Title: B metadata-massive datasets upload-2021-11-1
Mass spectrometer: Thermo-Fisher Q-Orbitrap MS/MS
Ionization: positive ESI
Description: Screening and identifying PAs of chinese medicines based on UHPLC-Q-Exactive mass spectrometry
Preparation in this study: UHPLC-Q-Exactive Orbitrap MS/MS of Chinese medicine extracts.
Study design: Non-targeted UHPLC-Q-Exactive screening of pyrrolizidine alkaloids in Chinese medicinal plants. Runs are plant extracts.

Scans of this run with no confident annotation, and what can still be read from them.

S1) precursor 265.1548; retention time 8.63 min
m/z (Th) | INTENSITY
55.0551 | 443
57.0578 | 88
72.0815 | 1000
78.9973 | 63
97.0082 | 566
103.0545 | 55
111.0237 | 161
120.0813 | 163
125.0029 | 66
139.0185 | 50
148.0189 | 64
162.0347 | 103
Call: [M+H]+ of C14H20N2O3; a weak lead is Valylphenylalanine, CC(C)C(N)C(=O)NC(Cc1ccccc1)C(=O)O or something close to it.
Peaks:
120.0813: C8H10N+
103.0545: C8H7+
72.0815: C4H10N+
55.0551: C4H7+
Possible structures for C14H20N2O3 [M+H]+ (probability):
Valylphenylalanine, CC(C)C(N)C(=O)NC(Cc1ccccc1)C(=O)O: 0.33
not listed: 0.67

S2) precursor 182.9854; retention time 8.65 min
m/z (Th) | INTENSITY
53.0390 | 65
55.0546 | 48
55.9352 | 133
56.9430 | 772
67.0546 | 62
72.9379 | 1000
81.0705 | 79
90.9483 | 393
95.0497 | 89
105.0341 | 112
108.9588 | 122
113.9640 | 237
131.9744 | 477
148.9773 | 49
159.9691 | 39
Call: Reads as inorganic or metal-containing ion.

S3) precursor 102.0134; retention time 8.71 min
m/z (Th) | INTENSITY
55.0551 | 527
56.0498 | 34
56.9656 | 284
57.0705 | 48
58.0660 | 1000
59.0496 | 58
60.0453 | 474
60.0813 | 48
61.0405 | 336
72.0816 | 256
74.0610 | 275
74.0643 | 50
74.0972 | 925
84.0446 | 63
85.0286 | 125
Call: Formula: undetermined. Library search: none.

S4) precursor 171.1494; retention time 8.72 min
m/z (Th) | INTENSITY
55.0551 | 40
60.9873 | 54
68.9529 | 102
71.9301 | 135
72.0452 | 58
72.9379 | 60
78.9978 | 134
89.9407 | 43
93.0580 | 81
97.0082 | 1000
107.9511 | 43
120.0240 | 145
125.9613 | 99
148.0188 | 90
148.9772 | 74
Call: Tentative composition C9H19N2O+. The call may need more than this one scan. Some main peaks are unassigned, so the spectrum may be mixed.

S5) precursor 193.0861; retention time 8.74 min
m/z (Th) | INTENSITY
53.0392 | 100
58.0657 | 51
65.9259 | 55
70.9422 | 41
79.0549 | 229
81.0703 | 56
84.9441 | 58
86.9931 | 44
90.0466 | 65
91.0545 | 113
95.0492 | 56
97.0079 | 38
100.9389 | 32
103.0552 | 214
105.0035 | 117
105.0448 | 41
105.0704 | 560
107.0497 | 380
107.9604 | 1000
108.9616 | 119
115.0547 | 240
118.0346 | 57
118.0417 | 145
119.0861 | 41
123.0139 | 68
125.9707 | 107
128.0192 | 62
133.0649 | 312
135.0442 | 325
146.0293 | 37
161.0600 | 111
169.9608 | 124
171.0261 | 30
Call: C11H13O3+; most likely C11H12O3 as [M+H]+. No structure assigned.
Peaks:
161.0600: C10H9O2+ loss of CH4O
135.0442: C8H7O2+ loss of C3H6O
133.0649: C9H9O+ loss of C2H4O2
119.0861: C9H11+ loss of C2H2O3
118.0417: C8H6O+•
115.0547: C9H7+ loss of C2H6O3
107.0497: C7H7O+ loss of C4H6O2
105.0704: C8H9+ loss of C3H4O3
103.0552: C8H7+ loss of C3H6O3
95.0492: C6H7O+ loss of C5H6O2
91.0545: C7H7+
81.0703: C6H9+
79.0549: C6H7+
53.0392: C4H5+
Possible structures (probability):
Sinapyl alcohol, COc1cc(C=CCO)cc(OC)c1O as [M+H-H2O]+: 0.11
Dehydrozingerone, COc1cc(C=CC(C)=O)ccc1O as [M+H]+: 0.08
3-hydroxy-5-[(E)-3-methoxyprop-1-enyl]benzaldehyde, COCC=Cc1cc(O)cc(C=O)c1 as [M+H]+: 0.03
not listed: 0.78

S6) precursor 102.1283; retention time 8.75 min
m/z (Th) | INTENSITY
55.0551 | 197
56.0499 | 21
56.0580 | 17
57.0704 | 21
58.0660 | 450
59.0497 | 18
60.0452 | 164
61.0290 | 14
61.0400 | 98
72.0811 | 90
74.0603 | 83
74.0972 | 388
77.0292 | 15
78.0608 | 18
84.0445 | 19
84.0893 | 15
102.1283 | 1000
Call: Mass differences fit C2H4 to 74.0972. Fragments with one fitting formula: 72.0811 C4H10N+. Formula: undetermined. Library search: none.

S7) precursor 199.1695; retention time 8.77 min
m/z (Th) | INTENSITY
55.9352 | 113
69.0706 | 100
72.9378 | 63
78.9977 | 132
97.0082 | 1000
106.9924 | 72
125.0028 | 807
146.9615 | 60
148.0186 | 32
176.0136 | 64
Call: Ion formula C12H23O2+; adduct and structure open. This ion alone may not settle the call. Some main peaks are unassigned, so the spectrum may be mixed.

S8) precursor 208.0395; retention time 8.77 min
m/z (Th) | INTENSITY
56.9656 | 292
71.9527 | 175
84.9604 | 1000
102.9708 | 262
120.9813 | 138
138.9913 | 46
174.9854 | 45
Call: Reads as inorganic or metal-containing ion.
